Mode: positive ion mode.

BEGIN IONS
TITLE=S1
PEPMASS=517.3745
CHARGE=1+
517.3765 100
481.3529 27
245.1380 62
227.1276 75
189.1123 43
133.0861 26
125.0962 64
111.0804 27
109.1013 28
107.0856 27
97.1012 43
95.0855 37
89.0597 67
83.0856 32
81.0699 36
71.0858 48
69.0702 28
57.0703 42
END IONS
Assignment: Best ion formula, uncertain: C28H53O8+. It comes off at 319 s.
Fragment ions: 517.3765 C28H53O8+ precursor; 481.3529 C28H49O6+ loss of 2 H2O; 245.1380 C12H21O5+; 227.1276 C12H19O4+; 189.1123 C9H17O4+; 111.0804 C7H11O+; 109.1013 C8H13+; 107.0856 C8H11+; 97.1012 C7H13+; 95.0855 C7H11+; 83.0856 C6H11+; 81.0699 C6H9+; 71.0858 C5H11+; 69.0702 C5H9+; 57.0703 C4H9+

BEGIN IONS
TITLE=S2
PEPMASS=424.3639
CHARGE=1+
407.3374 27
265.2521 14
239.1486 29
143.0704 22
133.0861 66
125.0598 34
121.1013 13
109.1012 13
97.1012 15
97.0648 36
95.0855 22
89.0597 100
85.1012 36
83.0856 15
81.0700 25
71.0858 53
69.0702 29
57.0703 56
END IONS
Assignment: [M+NH4]+ of C22H46O6; a weak lead is Laureth-5, CCCCCCCCCCCCOCCOCCOCCOCCOCCO or something close to it. Likely class: Organooxygen compounds. It comes off at 320 s.
Fragment ions: 407.3374 C22H47O6+ loss of NH3; 239.1486 C10H23O6+; 143.0704 C7H11O3+; 125.0598 C7H9O2+; 121.1013 C9H13+; 109.1012 C8H13+; 97.1012 C7H13+; 97.0648 C6H9O+; 95.0855 C7H11+; 85.1012 C6H13+; 83.0856 C6H11+; 81.0700 C6H9+; 71.0858 C5H11+; 69.0702 C5H9+; 57.0703 C4H9+
Candidates for C22H46O6 [M+NH4]+, with the chance of each: Laureth-5, CCCCCCCCCCCCOCCOCCOCCOCCOCCO: 0.63; CCCCCC(C)CCCCCOCCOCCOCCOCCOCCO: 0.07; CCCCCCCCC(C)CCOCCOCCOCCOCCOCCO: 0.06; CCCCCCC(C)CCCCOCCOCCOCCOCCOCCO: 0.03; not listed: 0.21

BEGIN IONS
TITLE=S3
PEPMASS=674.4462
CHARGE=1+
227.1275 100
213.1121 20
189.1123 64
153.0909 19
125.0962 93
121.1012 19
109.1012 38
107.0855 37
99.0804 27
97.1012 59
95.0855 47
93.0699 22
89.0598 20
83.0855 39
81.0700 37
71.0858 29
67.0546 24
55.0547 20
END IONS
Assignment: Candidate ion formulas, none certain: C35H64NO11+ (score 0.15, explains 96%). Small ions: 121.1012 C9H13+, 109.1012 C8H13+, 107.0855 C8H11+, 97.1012 C7H13+, 95.0855 C7H11+, 93.0699 C7H9+, 89.0598 C4H9O2+, 83.0855 C6H11+, 81.0700 C6H9+, 71.0858 C5H11+, 67.0546 C5H7+, 55.0547 C4H7+. Possible markers: 89.0598 (polyethylene glycol unit). It comes off at 321 s.

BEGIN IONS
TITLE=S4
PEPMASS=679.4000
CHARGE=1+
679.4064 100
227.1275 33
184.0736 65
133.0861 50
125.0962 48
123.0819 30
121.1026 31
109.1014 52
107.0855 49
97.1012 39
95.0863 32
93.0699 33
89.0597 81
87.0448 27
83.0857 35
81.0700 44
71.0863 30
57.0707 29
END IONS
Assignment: Small ions: 109.1014 C8H13+, 107.0855 C8H11+, 97.1012 C7H13+, 95.0863 C7H11+, 93.0699 C7H9+, 89.0597 C4H9O2+, 87.0448 C4H7O2+, 83.0857 C6H11+, 81.0700 C6H9+, 71.0863 C5H11+, 57.0707 C4H9+. Possible markers: 89.0597 (polyethylene glycol unit). It comes off at 322 s.

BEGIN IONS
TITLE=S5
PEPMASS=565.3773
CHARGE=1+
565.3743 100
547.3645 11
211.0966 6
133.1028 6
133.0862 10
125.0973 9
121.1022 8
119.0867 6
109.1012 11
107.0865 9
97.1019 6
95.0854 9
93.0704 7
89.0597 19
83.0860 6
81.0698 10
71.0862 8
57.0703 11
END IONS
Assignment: Candidate ion formulas, none certain: C32H53O8+ (score 0.59, explains 96%). The first would be C32H52O8 as [M+H]+. If C32H53O8+: fragments: 547.3645 C32H51O7+, 211.0966 C11H15O4+, 121.1022 C9H13+, 119.0867 C9H11+, 109.1012 C8H13+, 107.0865 C8H11+, 97.1019 C7H13+, 95.0854 C7H11+, 93.0704 C7H9+, 83.0860 C6H11+, 81.0698 C6H9+, 71.0862 C5H11+, 57.0703 C4H9+. Losses from the precursor: H2O to 547.3645. It comes off at 322 s.

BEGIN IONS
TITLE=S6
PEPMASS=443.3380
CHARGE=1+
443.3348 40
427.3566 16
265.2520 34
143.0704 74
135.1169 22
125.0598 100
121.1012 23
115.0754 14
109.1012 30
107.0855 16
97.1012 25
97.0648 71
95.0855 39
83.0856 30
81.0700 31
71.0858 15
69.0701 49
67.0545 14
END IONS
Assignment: Candidate ion formulas, none certain: C25H47O6+ (score 0.76, explains 96%). The first would be C25H46O6 as [M+H]+. If C25H47O6+: peaks explained: 265.2520 C18H33O+, 143.0704 C7H11O3+, 135.1169 C10H15+, 125.0598 C7H9O2+, 121.1012 C9H13+, 115.0754 C6H11O2+, 109.1012 C8H13+, 107.0855 C8H11+, 97.1012 C7H13+, 97.0648 C6H9O+, 95.0855 C7H11+, 83.0856 C6H11+, 81.0700 C6H9+, 71.0858 C5H11+, 69.0701 C5H9+, 67.0545 C5H7+. It comes off at 323 s.

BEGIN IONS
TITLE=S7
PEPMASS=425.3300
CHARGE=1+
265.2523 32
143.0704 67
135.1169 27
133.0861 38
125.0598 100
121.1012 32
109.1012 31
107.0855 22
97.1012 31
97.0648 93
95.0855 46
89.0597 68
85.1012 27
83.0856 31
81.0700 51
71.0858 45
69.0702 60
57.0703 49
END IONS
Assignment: Small ions: 135.1169 C10H15+, 121.1012 C9H13+, 109.1012 C8H13+, 107.0855 C8H11+, 97.1012 C7H13+, 95.0855 C7H11+, 89.0597 C4H9O2+, 85.1012 C6H13+, 83.0856 C6H11+, 81.0700 C6H9+, 71.0858 C5H11+, 69.0702 C5H9+, 57.0703 C4H9+. Possible markers: 89.0597 (polyethylene glycol unit). It comes off at 323 s.

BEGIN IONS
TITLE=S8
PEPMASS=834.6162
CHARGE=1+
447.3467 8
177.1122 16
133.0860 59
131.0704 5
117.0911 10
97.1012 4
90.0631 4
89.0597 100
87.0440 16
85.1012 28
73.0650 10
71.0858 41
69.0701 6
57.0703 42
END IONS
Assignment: Likely formula C41H84O15 ([M+NH4]+, ion C41H88NO15+). Likely class: Organooxygen compounds. It comes off at 323 s.
Fragment ions: 447.3467 C28H47O4+; 177.1122 C8H17O4+; 133.0860 C6H13O3+; 131.0704 C6H11O3+; 117.0911 C6H13O2+; 97.1012 C7H13+; 89.0597 C4H9O2+; 87.0440 C4H7O2+; 85.1012 C6H13+; 73.0650 C4H9O+; 71.0858 C5H11+; 69.0701 C5H9+; 57.0703 C4H9+
Candidates for C41H84O15 [M+NH4]+, with the chance of each: CCCCCCCCCCCCCOCCOCCOCCOCCOCCOCCOCCOCCOCCOCCOCCOCCOCCOCCO: 0.28; CC(C)CCCCCCCCCCOCCOCCOCCOCCOCCOCCOCCOCCOCCOCCOCCOCCOCCOCCO: 0.06; not listed: 0.66

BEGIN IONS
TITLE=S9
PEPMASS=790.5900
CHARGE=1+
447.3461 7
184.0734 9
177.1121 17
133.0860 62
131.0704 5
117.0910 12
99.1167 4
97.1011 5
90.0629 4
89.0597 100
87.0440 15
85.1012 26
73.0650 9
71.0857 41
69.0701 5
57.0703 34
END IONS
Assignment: Likely formula C39H80O14 ([M+NH4]+, ion C39H84NO14+). Likely class: Organooxygen compounds. It comes off at 324 s.
Fragment ions: 177.1121 C8H17O4+; 133.0860 C6H13O3+; 131.0704 C6H11O3+; 117.0910 C6H13O2+; 99.1167 C7H15+; 97.1011 C7H13+; 89.0597 C4H9O2+; 87.0440 C4H7O2+; 85.1012 C6H13+; 73.0650 C4H9O+; 71.0857 C5H11+; 69.0701 C5H9+; 57.0703 C4H9+
Candidates for C39H80O14 [M+NH4]+, with the chance of each: CCCCCCCCCCCCCOCCOCCOCCOCCOCCOCCOCCOCCOCCOCCOCCOCCOCCO: 0.26; CC(C)CCCCCCCCCCOCCOCCOCCOCCOCCOCCOCCOCCOCCOCCOCCOCCOCCO: 0.05; not listed: 0.69

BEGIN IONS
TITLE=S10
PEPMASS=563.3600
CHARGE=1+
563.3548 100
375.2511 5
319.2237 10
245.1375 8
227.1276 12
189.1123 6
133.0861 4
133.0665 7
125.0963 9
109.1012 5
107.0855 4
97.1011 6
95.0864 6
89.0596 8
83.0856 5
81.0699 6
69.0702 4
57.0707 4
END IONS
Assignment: Best ion formula, uncertain: C30H52NaO8+. This ion alone may not settle the call. It comes off at 324 s.
Fragment ions: 563.3548 C30H52NaO8+ precursor; 319.2237 C18H32NaO3+; 227.1276 C12H19O4+; 189.1123 C9H17O4+; 109.1012 C8H13+; 107.0855 C8H11+; 97.1011 C7H13+; 95.0864 C7H11+; 83.0856 C6H11+; 81.0699 C6H9+; 69.0702 C5H9+; 57.0707 C4H9+

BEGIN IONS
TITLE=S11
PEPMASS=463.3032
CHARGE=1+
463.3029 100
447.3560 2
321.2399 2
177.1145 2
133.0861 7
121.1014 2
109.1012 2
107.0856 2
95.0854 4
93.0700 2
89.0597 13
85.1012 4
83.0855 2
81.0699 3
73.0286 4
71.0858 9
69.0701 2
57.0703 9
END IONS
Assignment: Candidate ion formulas, none certain: C27H43O6+ (score 0.33, explains 86%). Small ions: 121.1014 C9H13+, 109.1012 C8H13+, 107.0856 C8H11+, 95.0854 C7H11+, 93.0700 C7H9+, 89.0597 C4H9O2+, 85.1012 C6H13+, 83.0855 C6H11+, 81.0699 C6H9+, 73.0286 C3H5O2+, 71.0858 C5H11+, 69.0701 C5H9+, 57.0703 C4H9+. Possible markers: 89.0597 (polyethylene glycol unit). It comes off at 325 s.

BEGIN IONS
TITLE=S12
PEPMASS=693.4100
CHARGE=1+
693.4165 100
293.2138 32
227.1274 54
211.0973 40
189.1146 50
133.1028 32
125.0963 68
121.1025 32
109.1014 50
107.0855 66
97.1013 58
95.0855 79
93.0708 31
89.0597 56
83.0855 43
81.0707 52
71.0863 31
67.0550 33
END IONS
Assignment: Small ions: 109.1014 C8H13+, 107.0855 C8H11+, 97.1013 C7H13+, 95.0855 C7H11+, 93.0708 C7H9+, 89.0597 C4H9O2+, 83.0855 C6H11+, 81.0707 C6H9+, 71.0863 C5H11+, 67.0550 C5H7+. Possible markers: 89.0597 (polyethylene glycol unit). It comes off at 325 s.

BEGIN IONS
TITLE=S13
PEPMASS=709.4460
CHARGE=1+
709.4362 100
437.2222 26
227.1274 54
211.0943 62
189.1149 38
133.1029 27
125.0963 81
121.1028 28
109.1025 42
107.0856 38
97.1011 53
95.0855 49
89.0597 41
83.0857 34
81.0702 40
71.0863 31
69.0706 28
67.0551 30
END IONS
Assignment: Small ions: 109.1025 C8H13+, 107.0856 C8H11+, 97.1011 C7H13+, 95.0855 C7H11+, 89.0597 C4H9O2+, 83.0857 C6H11+, 81.0702 C6H9+, 71.0863 C5H11+, 69.0706 C5H9+, 67.0551 C5H7+. Possible markers: 89.0597 (polyethylene glycol unit). It comes off at 325 s.

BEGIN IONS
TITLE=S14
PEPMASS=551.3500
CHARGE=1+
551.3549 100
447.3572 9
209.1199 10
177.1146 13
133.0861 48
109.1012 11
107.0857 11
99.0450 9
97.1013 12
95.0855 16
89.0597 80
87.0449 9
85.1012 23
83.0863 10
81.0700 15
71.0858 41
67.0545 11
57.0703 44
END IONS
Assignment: Best ion formula, uncertain: C29H52NaO8+. This scan alone may not settle the call. It comes off at 325 s.
Fragment ions: 551.3549 C29H52NaO8+ precursor; 109.1012 C8H13+; 107.0857 C8H11+; 99.0450 C5H7O2+; 97.1013 C7H13+; 95.0855 C7H11+; 87.0449 C4H7O2+; 85.1012 C6H13+; 83.0863 C6H11+; 81.0700 C6H9+; 71.0858 C5H11+; 67.0545 C5H7+; 57.0703 C4H9+
Candidates for C29H52O8 [M+Na]+, with the chance of each: CCCCCCC(C)(C)c1ccc(OCCOCCOCCOCCOCCOCCOCCO)cc1: 0.26; not listed: 0.74

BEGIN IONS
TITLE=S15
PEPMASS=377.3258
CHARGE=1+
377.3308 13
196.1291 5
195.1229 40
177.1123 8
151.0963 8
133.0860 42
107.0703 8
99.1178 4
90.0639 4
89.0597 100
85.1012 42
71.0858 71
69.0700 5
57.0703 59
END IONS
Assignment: [M+H]+ of C21H44O5; a weak lead is 2-[2-[2-(2-tridecoxyethoxy)ethoxy]ethoxy]ethanol, CCCCCCCCCCCCCOCCOCCOCCOCCO or something close to it. Likely class: Organooxygen compounds. It comes off at 327 s.
Fragment ions: 195.1229 C8H19O5+; 151.0963 C6H15O4+; 107.0703 C4H11O3+; 99.1178 C7H15+; 85.1012 C6H13+; 71.0858 C5H11+; 69.0700 C5H9+; 57.0703 C4H9+
Candidates for C21H44O5 [M+H]+, with the chance of each: 2-[2-[2-(2-tridecoxyethoxy)ethoxy]ethoxy]ethanol, CCCCCCCCCCCCCOCCOCCOCCOCCO: 0.58; not listed: 0.42

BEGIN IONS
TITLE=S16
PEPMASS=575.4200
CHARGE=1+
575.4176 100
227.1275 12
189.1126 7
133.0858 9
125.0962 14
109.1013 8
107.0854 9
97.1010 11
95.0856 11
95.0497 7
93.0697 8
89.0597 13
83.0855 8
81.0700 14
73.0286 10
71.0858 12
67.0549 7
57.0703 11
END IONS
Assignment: Small ions: 109.1013 C8H13+, 107.0854 C8H11+, 97.1010 C7H13+, 95.0856 C7H11+, 93.0697 C7H9+, 89.0597 C4H9O2+, 83.0855 C6H11+, 81.0700 C6H9+, 73.0286 C3H5O2+, 71.0858 C5H11+, 67.0549 C5H7+, 57.0703 C4H9+. Possible markers: 89.0597 (polyethylene glycol unit). It comes off at 327 s.

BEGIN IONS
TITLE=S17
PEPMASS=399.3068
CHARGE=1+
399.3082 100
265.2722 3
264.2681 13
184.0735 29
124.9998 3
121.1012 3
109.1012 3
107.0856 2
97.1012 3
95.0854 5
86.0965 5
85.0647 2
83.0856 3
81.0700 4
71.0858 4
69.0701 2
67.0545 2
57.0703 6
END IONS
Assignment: Small ions: 121.1012 C9H13+, 109.1012 C8H13+, 107.0856 C8H11+, 97.1012 C7H13+, 95.0854 C7H11+, 86.0965 C5H12N+, 83.0856 C6H11+, 81.0700 C6H9+, 71.0858 C5H11+, 69.0701 C5H9+, 67.0545 C5H7+, 57.0703 C4H9+. It comes off at 327 s.

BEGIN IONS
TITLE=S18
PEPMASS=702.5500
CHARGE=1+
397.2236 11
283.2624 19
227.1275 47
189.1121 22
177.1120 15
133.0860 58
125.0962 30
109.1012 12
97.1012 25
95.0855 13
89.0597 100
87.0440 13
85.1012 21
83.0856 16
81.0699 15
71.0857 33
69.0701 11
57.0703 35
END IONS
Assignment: Candidate ion formulas, none certain: C39H76NO9+ (score 0.58, explains 93%). The first would be C39H75NO9 as [M+H]+. If C39H76NO9+: fragments: 283.2624 C18H35O2+, 227.1275 C12H19O4+, 189.1121 C9H17O4+, 109.1012 C8H13+, 97.1012 C7H13+, 95.0855 C7H11+, 87.0440 C4H7O2+, 85.1012 C6H13+, 83.0856 C6H11+, 81.0699 C6H9+, 71.0857 C5H11+, 69.0701 C5H9+, 57.0703 C4H9+. It comes off at 327 s.

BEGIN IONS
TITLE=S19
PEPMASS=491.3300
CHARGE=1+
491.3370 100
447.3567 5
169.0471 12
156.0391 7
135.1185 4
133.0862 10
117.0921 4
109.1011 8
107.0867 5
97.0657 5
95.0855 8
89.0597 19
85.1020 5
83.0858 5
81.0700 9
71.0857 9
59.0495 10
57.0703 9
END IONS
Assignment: Small ions: 117.0921 C6H13O2+, 109.1011 C8H13+, 107.0867 C8H11+, 97.0657 C6H9O+, 95.0855 C7H11+, 89.0597 C4H9O2+, 85.1020 C6H13+, 83.0858 C6H11+, 81.0700 C6H9+, 71.0857 C5H11+, 59.0495 C3H7O+, 57.0703 C4H9+. Possible markers: 89.0597 (polyethylene glycol unit). It comes off at 327 s.

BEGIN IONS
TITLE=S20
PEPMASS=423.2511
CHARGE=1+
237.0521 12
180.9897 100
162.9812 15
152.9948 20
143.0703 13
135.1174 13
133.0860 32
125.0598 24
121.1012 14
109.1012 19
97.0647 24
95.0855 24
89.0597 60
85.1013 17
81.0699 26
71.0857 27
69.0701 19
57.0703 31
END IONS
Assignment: Likely formula C20H39O7P ([M+H]+, ion C20H40O7P+). This scan alone may not settle the call. It comes off at 327 s.
Fragment ions: 237.0521 C8H14O6P+; 180.9897 C4H6O6P+; 152.9948 C3H6O5P+; 143.0703 C7H11O3+; 135.1174 C10H15+; 133.0860 C6H13O3+; 125.0598 C7H9O2+; 121.1012 C9H13+; 109.1012 C8H13+; 97.0647 C6H9O+; 95.0855 C7H11+; 89.0597 C4H9O2+; 85.1013 C6H13+; 81.0699 C6H9+; 71.0857 C5H11+; 69.0701 C5H9+; 57.0703 C4H9+
Candidates for C20H39O7P [M+H]+, with the chance of each: dibutyl 2-dibutoxyphosphorylbutanedioate, CCCCOC(=O)CC(C(=O)OCCCC)P(=O)(OCCCC)OCCCC: 0.38; not listed: 0.62

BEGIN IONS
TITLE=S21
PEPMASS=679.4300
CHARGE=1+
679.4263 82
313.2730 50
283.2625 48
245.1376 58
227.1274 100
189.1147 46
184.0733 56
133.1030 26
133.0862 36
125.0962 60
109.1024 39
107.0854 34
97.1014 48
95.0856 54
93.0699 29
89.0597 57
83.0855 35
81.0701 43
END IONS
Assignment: Small ions: 109.1024 C8H13+, 107.0854 C8H11+, 97.1014 C7H13+, 95.0856 C7H11+, 93.0699 C7H9+, 89.0597 C4H9O2+, 83.0855 C6H11+, 81.0701 C6H9+. Possible markers: 89.0597 (polyethylene glycol unit). It comes off at 328 s.

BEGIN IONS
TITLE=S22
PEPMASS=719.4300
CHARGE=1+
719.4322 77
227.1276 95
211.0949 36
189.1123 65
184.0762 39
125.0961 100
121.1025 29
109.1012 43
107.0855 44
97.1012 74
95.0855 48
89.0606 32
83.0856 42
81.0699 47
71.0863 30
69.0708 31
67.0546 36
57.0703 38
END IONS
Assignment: Small ions: 109.1012 C8H13+, 107.0855 C8H11+, 97.1012 C7H13+, 95.0855 C7H11+, 89.0606 C4H9O2+, 83.0856 C6H11+, 81.0699 C6H9+, 71.0863 C5H11+, 69.0708 C5H9+, 67.0546 C5H7+, 57.0703 C4H9+. Possible markers: 89.0606 (polyethylene glycol unit). It comes off at 328 s.

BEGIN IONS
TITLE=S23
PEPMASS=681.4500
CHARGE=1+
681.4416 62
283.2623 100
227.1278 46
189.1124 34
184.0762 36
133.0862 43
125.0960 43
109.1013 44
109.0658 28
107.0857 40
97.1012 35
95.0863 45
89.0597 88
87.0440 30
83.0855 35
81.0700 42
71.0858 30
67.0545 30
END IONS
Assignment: Small ions: 109.1013 C8H13+, 109.0658 C7H9O+, 107.0857 C8H11+, 97.1012 C7H13+, 95.0863 C7H11+, 89.0597 C4H9O2+, 87.0440 C4H7O2+, 83.0855 C6H11+, 81.0700 C6H9+, 71.0858 C5H11+, 67.0545 C5H7+. Possible markers: 89.0597 (polyethylene glycol unit). It comes off at 328 s.

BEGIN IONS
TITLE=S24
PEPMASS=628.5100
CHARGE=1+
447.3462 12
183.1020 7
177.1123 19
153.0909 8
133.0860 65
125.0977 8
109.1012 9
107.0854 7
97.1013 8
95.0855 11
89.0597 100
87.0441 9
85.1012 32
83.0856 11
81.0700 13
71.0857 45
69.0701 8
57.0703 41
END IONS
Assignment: Small ions: 109.1012 C8H13+, 107.0854 C8H11+, 97.1013 C7H13+, 95.0855 C7H11+, 89.0597 C4H9O2+, 87.0441 C4H7O2+, 85.1012 C6H13+, 83.0856 C6H11+, 81.0700 C6H9+, 71.0857 C5H11+, 69.0701 C5H9+, 57.0703 C4H9+. Possible markers: 89.0597 (polyethylene glycol unit). It comes off at 329 s.

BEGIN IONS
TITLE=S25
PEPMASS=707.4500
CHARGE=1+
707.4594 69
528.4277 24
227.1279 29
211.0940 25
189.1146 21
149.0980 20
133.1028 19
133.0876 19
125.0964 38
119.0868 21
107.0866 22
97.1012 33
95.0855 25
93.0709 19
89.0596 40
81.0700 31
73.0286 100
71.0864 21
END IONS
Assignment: Small ions: 119.0868 C9H11+, 107.0866 C8H11+, 97.1012 C7H13+, 95.0855 C7H11+, 93.0709 C7H9+, 89.0596 C4H9O2+, 81.0700 C6H9+, 73.0286 C3H5O2+, 71.0864 C5H11+. Possible markers: 89.0596 (polyethylene glycol unit). It comes off at 329 s.

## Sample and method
Source: Homo sapiens
Acquired on: Q Exactive
Preparation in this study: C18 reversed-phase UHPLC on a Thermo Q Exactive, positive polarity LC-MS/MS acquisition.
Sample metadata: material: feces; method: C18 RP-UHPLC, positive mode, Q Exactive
Data set: ONR HumanStudy
